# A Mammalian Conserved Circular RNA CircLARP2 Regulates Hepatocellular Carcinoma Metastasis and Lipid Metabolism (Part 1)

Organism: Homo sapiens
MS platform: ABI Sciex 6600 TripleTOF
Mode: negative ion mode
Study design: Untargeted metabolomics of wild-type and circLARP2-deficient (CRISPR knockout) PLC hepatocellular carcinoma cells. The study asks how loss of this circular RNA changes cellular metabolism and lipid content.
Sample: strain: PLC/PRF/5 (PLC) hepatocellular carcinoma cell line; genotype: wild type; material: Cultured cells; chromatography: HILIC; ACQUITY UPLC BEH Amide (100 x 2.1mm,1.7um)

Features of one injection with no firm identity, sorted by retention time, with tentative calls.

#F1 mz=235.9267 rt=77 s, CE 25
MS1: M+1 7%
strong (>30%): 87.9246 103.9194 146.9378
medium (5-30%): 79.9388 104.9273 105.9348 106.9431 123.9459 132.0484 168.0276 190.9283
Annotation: Reads as inorganic or metal-containing ion. (p = 0.80)

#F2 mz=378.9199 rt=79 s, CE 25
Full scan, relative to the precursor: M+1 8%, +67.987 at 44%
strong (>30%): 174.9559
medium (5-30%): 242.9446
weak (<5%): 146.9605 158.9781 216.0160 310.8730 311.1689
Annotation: Reads as inorganic or metal-containing ion. (p = 0.80)

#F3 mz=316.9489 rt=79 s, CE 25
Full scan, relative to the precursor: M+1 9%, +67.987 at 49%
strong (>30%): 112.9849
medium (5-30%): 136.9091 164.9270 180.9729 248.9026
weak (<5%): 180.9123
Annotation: Reads as inorganic or metal-containing ion. (p = 0.80)

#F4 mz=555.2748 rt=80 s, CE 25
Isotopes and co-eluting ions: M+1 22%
strong (>30%): 152.9949 174.9557 327.2341 [C22H31O2-] 555.2731 [precursor]
medium (5-30%): 283.2450 [C21H31-]
Annotation: Probably LPG 22:6, C28H45O9P, as [M-H]-. (p = 0.81)

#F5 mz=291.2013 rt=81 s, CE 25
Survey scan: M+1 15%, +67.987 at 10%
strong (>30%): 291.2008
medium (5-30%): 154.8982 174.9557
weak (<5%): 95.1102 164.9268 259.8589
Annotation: Reads as inorganic or metal-containing ion. A better scan would help confirm this. (p = 0.78)

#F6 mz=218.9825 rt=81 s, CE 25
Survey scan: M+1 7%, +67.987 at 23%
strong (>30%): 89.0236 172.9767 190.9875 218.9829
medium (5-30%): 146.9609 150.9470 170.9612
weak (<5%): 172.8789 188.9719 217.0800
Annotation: Reads as inorganic or metal-containing ion. (p = 0.80)

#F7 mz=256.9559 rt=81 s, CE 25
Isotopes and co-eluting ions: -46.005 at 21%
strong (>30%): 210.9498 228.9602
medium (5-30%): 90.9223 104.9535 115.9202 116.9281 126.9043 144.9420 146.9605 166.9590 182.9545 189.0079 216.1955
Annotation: Reads as inorganic or metal-containing ion. (p = 0.80)

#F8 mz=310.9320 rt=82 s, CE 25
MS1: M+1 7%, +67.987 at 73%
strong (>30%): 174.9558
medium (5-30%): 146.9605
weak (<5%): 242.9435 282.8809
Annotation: Reads as inorganic or metal-containing ion. (p = 0.80)

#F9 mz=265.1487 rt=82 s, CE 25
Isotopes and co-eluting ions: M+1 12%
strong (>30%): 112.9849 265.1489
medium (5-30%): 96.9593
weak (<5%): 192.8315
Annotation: Reads as inorganic or metal-containing ion. A better scan would help confirm this. (p = 0.78)

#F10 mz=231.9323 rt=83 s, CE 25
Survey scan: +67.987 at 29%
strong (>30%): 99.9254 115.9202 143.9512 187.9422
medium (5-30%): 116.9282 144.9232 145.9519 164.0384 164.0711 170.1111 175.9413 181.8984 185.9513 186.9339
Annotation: Reads as inorganic or metal-containing ion. (p = 0.80)

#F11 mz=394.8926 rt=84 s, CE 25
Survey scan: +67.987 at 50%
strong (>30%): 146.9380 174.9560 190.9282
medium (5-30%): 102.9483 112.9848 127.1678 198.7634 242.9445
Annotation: Reads as inorganic or metal-containing ion. (p = 0.80)

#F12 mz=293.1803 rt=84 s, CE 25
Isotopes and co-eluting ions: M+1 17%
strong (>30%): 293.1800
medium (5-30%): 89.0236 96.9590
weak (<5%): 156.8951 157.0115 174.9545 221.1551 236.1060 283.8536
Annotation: Likely formula C14H30O4S ([M-H]-, ion C14H29O4S-).

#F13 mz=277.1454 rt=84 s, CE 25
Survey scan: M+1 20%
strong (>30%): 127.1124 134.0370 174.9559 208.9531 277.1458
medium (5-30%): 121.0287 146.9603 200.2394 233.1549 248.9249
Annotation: Tentatively MEHP, CCCCC(CC)COC(=O)c1ccccc1C(=O)O or a related isomer (C16H22O4, [M-H]-).

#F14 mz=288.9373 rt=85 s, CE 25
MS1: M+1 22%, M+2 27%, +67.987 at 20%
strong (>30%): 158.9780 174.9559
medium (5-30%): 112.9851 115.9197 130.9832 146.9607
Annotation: Reads as inorganic or metal-containing ion. (p = 0.80)

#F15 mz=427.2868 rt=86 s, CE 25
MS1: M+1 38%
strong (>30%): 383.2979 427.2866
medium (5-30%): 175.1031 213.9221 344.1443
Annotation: Tentative composition C27H39O4-.

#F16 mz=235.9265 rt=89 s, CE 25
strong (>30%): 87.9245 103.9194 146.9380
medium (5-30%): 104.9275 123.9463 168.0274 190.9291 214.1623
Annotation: Reads as inorganic or metal-containing ion. (p = 0.80)

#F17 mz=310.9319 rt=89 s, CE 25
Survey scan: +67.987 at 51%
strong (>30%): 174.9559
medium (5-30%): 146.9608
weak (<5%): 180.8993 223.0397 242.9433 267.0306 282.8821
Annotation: Reads as inorganic or metal-containing ion. (p = 0.80)

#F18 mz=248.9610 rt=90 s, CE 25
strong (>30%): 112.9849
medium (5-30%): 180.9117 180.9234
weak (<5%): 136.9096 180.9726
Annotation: Ion formula C10H2O6P-; adduct and structure open. May be an in-source fragment. The spectrum may be mixed.

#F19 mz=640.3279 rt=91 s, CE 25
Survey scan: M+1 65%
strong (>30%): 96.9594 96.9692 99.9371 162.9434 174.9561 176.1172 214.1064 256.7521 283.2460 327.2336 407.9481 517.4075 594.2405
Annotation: Tentative composition C32H51NO10P-. Much of the strong signal is not assigned to this ion.

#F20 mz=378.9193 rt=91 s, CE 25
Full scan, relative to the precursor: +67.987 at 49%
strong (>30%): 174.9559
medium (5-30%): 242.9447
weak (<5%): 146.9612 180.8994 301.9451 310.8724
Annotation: Reads as inorganic or metal-containing ion. (p = 0.80)

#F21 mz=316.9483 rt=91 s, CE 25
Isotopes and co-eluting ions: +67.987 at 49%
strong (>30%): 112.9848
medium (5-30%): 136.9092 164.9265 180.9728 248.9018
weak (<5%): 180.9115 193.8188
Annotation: Reads as inorganic or metal-containing ion. (p = 0.80)

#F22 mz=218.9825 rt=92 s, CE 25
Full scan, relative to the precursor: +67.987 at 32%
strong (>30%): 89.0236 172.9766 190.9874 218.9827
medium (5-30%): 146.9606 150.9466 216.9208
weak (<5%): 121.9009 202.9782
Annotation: Reads as inorganic or metal-containing ion. (p = 0.80)
